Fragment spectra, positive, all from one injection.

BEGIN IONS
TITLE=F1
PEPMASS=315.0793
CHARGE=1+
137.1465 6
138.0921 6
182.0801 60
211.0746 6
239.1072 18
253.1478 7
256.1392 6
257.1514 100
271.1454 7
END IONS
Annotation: Ion formula probably C10H16N2NaO8+. This scan alone may not settle the call. Some main peaks are unassigned, so the spectrum may be mixed. RT = 4.0 min

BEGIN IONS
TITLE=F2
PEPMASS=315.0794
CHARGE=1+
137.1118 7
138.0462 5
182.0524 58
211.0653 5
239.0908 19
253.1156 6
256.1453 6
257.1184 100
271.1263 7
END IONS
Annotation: Ion formula C10H16N2NaO8+; adduct and structure open. This scan alone may not settle the call. Some main peaks are unassigned, so the spectrum may be mixed. RT = 4.0 min

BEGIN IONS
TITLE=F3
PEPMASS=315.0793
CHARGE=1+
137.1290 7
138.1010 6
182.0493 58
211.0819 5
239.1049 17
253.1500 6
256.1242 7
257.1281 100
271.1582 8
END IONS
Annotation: Ion formula C10H16N2NaO8+; adduct and structure open. This scan alone may not settle the call. Some main peaks are unassigned, so the spectrum may be mixed. RT = 4.0 min

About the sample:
Sample origin: Homo sapiens
Instrument: LTQ Orbitrap Velos (Thermo Scientific)
Material: maternal plasma
Data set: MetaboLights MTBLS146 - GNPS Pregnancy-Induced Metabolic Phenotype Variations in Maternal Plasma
Tags: Homo sapiens
Repository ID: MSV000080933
